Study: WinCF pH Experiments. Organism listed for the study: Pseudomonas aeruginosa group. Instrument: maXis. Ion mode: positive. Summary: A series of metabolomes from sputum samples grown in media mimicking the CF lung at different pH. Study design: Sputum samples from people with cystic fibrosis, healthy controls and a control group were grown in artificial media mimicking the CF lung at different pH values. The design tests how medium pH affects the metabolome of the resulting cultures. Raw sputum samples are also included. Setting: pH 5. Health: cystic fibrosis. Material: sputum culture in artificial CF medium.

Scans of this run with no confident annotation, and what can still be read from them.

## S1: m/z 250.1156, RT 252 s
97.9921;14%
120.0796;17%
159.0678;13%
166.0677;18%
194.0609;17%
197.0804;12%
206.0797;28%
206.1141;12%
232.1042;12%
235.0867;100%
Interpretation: Precursor loses H2O to 232.1042. Formula: undetermined. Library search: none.

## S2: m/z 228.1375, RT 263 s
115.9851;12%
131.0719;10% [C9H9N+•]
159.0667;100% [C10H9NO+•]
170.0590;10% [C11H8NO+ loss of C4H10]
172.0753;14% [C11H10NO+ loss of C4H8]
183.0651;17%
184.0739;16%
185.0786;13%
198.0915;24% [C13H12NO+ loss of C2H6]
228.1339;12%
Interpretation: Likely formula C15H17NO ([M+H]+, ion C15H18NO+). Confidence 0.76.
Candidates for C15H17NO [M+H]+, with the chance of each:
  2-[(E)-3-methylpent-2-enyl]-1H-quinolin-4-one, CCC(C)=CCc1cc(=O)c2ccccc2[nH]1 19%
  2,2-dimethyl-1,3,4,10-tetrahydroacridin-9-one, CC1(C)CCc2[nH]c3ccccc3c(=O)c2C1 5%
  6,7,8,9,10,11-hexahydro-5H-cycloocta[b]quinolin-12-one, O=c1c2c([nH]c3ccccc13)CCCCCC2 5%
  CCCCC=Cc1cc(=O)c2ccccc2[nH]1 (in silico) 4%
  none of these 67%

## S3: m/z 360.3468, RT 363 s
102.0896;19%
105.0349;9%
130.9857;10%
179.1359;9%
191.0158;8%
220.1049;12%
298.3119;100% [C19H40NO+ loss of C2H6O2]
299.3135;32%
342.3279;12%
360.3515;33%
Interpretation: Ion formula probably C21H46NO3+. Confidence 0.83.

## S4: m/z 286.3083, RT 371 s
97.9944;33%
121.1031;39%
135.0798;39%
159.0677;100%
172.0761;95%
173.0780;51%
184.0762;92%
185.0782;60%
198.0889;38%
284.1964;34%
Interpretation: Formula: undetermined. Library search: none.

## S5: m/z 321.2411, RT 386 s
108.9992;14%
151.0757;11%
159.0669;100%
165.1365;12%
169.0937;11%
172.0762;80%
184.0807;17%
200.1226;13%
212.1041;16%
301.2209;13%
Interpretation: Formula: undetermined. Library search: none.

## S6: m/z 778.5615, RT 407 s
124.0157;7% [C2H7NO3P+]
133.0870;10%
155.0104;13% [C3H8O5P+]
184.0729;50% [C5H15NO4P+]
310.3056;8%
341.3055;88% [C21H41O3+]
421.2749;15% [C28H37O3+]
464.3166;32%
482.3241;100% [C23H49NO7P+]
483.3233;20%
Interpretation: Likely formula C41H80NO10P ([M+H]+, ion C41H81NO10P+). Confidence 0.78.

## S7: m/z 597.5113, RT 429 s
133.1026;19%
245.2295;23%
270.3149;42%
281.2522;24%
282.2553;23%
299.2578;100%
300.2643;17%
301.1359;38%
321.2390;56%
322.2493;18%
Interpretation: Ion formula probably C36H69O6+. Another ion of the same compound would help confirm this. Some main peaks are unassigned, so the spectrum may be mixed.

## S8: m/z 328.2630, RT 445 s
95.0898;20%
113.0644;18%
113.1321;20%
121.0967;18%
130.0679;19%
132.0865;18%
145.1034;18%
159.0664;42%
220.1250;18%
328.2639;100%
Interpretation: Ion formula probably C22H34NO+. Some main peaks are unassigned, so the spectrum may be mixed.

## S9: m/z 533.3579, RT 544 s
126.0543;25% [C6H8NO2+]
138.0557;100% [C7H8NO2+]
144.0650;36% [C6H10NO3+]
168.0649;49% [C8H10NO3+]
186.0744;33%
204.0887;59% [C11H12N2O2+•]
264.2690;41% [C18H34N+]
502.5018;17%
520.5123;19%
521.5016;25%
Interpretation: Ion formula probably C30H49N2O6+. Confidence 0.58.

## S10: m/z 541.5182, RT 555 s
264.2595;4%
271.2618;100% [C17H35O2+]
272.2675;19%
273.2588;4% [C20H33+]
282.3187;6%
284.2922;11%
289.2801;8%
521.5659;4%
538.5851;20%
539.5983;12%
Interpretation: Ion formula probably C34H69O4+. Confidence 0.84.

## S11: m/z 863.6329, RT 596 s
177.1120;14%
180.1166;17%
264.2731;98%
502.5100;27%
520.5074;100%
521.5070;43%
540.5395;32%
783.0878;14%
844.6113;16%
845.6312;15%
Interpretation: Ion formula probably C46H88NO13+. What was isolated is the M+1 isotope of that ion.

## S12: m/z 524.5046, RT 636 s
238.2516;31% [C16H32N+]
239.1087;9%
250.2517;100% [C17H32N+]
251.2506;22%
264.2674;44% [C18H34N+]
265.2693;11%
267.9950;10%
268.1252;10%
268.2615;29% [C17H34NO+]
283.2854;12%
Interpretation: Tentatively the lipid Cer 33:1;O2 (C33H65NO3, [M+H]+). Confidence 0.58.

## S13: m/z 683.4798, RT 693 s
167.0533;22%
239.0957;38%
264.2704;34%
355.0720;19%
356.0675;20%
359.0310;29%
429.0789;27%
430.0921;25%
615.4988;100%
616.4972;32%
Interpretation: Formula: undetermined. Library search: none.

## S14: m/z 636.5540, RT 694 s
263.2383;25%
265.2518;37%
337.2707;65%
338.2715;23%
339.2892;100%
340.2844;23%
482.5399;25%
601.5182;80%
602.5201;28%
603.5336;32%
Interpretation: The ion is C39H74NO5+.

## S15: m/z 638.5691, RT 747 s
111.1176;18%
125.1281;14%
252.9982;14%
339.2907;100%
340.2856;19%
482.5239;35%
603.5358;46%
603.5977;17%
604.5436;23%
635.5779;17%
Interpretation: Ion formula probably C39H76NO5+.
